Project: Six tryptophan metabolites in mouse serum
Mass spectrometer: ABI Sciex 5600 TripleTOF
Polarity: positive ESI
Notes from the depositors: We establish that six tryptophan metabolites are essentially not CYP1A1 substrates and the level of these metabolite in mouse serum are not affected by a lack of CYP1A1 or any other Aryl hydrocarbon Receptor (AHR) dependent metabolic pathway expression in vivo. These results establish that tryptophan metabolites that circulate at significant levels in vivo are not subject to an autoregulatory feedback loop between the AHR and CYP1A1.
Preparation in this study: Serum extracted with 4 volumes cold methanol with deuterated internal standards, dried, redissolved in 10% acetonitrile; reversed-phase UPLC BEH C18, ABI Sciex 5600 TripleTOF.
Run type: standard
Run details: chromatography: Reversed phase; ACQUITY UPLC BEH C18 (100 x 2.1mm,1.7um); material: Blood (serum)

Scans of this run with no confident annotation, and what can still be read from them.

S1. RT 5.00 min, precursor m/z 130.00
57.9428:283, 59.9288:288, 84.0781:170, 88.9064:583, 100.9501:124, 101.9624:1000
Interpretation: Likely inorganic or metal-containing ion. A better scan would help confirm this.

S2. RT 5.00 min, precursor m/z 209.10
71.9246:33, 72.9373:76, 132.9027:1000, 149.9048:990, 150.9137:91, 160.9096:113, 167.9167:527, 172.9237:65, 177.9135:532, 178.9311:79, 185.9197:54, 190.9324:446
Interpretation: Likely inorganic or metal-containing ion.

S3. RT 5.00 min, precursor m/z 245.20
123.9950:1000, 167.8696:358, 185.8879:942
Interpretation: Likely inorganic or metal-containing ion. A better scan would help confirm this.

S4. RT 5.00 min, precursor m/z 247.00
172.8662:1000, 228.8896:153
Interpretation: Likely inorganic or metal-containing ion.

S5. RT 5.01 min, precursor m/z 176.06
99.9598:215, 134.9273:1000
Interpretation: Likely inorganic or metal-containing ion. A better scan would help confirm this.

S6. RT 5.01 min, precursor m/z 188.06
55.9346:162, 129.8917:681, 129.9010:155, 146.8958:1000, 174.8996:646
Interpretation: Likely inorganic or metal-containing ion.

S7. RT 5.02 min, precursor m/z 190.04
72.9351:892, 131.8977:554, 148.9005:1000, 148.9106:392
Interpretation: Likely inorganic or metal-containing ion. A better scan would help confirm this.

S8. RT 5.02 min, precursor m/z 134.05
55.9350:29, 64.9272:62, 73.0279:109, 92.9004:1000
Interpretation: Likely inorganic or metal-containing ion.

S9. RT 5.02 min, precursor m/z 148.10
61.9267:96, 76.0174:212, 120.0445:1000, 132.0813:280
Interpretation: Likely inorganic or metal-containing ion. A better scan would help confirm this.

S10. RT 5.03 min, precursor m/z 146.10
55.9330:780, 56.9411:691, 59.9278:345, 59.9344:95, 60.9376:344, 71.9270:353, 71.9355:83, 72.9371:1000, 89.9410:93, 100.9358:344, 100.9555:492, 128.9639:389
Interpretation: Likely inorganic or metal-containing ion.

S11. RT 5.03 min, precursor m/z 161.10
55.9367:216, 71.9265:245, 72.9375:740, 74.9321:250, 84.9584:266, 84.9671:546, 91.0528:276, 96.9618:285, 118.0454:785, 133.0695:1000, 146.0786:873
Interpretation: Likely inorganic or metal-containing ion. A better scan would help confirm this.

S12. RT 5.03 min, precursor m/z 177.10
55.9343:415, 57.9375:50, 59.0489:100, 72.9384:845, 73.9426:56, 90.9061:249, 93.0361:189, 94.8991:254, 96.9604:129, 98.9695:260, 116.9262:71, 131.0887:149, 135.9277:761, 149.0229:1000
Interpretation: No confident formula. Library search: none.

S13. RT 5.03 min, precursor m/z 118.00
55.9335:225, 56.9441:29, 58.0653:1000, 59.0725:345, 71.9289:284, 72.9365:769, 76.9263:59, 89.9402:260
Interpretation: Likely inorganic or metal-containing ion.

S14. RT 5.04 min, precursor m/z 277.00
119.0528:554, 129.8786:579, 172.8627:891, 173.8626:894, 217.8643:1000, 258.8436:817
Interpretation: Likely inorganic or metal-containing ion. A better scan would help confirm this.

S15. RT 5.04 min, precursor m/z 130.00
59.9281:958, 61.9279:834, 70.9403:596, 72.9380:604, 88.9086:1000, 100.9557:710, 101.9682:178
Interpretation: Likely inorganic or metal-containing ion.

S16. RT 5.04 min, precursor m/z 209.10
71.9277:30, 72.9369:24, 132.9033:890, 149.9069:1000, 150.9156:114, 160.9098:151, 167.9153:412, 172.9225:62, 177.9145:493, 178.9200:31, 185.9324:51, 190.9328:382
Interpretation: Likely inorganic or metal-containing ion.

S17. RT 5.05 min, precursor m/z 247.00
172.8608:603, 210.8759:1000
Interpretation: Likely inorganic or metal-containing ion. A better scan would help confirm this.

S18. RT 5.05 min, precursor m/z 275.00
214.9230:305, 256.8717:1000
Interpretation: Likely inorganic or metal-containing ion. A better scan would help confirm this.

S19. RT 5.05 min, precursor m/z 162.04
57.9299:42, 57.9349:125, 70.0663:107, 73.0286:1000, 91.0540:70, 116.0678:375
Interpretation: No confident formula. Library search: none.
